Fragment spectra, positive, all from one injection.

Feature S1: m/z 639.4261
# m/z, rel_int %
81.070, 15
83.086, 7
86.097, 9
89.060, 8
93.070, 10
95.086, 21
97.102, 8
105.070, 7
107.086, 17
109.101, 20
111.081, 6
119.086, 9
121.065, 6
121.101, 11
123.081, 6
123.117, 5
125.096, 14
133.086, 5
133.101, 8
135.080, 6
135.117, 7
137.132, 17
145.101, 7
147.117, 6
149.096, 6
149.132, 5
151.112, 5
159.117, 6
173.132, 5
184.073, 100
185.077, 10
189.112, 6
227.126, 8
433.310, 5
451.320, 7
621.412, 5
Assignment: Fragments with one fitting formula: 173.132 C13H17+, 159.117 C12H15+, 151.112 C10H15O+, 149.132 C11H17+, 147.117 C11H15+, 145.101 C11H13+, 137.132 C10H17+, 135.117 C10H15+, 123.117 C9H15+, 121.065 C8H9O+, 119.086 C9H11+, 111.081 C7H11O+, 109.101 C8H13+, 107.086 C8H11+, 105.070 C8H9+, 97.102 C7H13+, 95.086 C7H11+, 93.070 C7H9+, 89.060 C4H9O2+, 86.097 C5H12N+, 83.086 C6H11+, 81.070 C6H9+. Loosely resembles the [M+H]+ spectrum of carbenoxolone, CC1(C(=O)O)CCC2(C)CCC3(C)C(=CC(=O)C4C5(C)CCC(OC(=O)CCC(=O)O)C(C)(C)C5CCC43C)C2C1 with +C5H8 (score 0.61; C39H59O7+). Eluted at 324 s.

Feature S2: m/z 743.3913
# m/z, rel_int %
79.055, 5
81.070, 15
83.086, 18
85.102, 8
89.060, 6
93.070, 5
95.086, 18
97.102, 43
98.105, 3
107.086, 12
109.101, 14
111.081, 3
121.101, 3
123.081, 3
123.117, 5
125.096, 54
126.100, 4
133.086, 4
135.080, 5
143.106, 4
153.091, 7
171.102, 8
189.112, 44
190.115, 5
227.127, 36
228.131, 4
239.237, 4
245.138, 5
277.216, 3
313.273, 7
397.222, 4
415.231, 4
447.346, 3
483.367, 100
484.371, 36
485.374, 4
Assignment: Fragments with one fitting formula: 123.117 C9H15+, 109.101 C8H13+, 107.086 C8H11+, 97.102 C7H13+, 95.086 C7H11+, 93.070 C7H9+, 89.060 C4H9O2+, 85.102 C6H13+, 83.086 C6H11+, 81.070 C6H9+, 79.055 C6H7+. Ranked ion formulas (unconfirmed): C41H60O10P+, score 0.23. Eluted at 324 s.

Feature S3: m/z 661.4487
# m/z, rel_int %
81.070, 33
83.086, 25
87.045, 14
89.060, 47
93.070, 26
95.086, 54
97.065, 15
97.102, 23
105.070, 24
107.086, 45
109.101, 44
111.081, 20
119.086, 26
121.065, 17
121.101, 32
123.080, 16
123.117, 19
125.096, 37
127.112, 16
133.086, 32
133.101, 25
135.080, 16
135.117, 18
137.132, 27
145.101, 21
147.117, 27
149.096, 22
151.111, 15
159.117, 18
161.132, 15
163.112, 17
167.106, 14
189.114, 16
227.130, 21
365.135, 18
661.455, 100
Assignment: Tentative composition C35H65O11+. This scan alone may not settle the call. Eluted at 325 s.
Annotated peaks: 81.070: C6H9+ | 83.086: C6H11+ | 87.045: C4H7O2+ | 89.060: C4H9O2+ | 93.070: C7H9+ | 95.086: C7H11+ | 97.065: C6H9O+ | 97.102: C7H13+ | 105.070: C8H9+ | 107.086: C8H11+ | 109.101: C8H13+ | 111.081: C7H11O+ | 119.086: C9H11+ | 121.065: C8H9O+ | 123.117: C9H15+ | 127.112: C8H15O+ | 135.117: C10H15+ | 137.132: C10H17+ | 145.101: C11H13+ | 147.117: C11H15+ | 151.111: C10H15O+ | 159.117: C12H15+ | 161.132: C12H17+ | 163.112: C11H15O+ | 167.106: C10H15O2+ | 661.455: C35H65O11+ precursor
Ranked candidates for C35H64O11 [M+H]+: 15% CCCCCCCCCc1ccc(OCCOCCOCCOCCOCCOCCOCCOCCOCCOCCO)cc1 | 4% CC(C)C(C)CC(C)(C)c1ccc(OCCOCCOCCOCCOCCOCCOCCOCCOCCOCCO)cc1 | 81% something else

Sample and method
Source given for the study: Bike
Mass spectrometer: Q Exactive
Study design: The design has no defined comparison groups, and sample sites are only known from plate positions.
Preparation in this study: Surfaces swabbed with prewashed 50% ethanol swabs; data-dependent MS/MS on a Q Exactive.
Setting: bike and helmet surfaces
Extract: 50% ethanol swab
Material: swab of bike, helmet or lock surface
Title: Wide MS Course Human Habitat Group 1
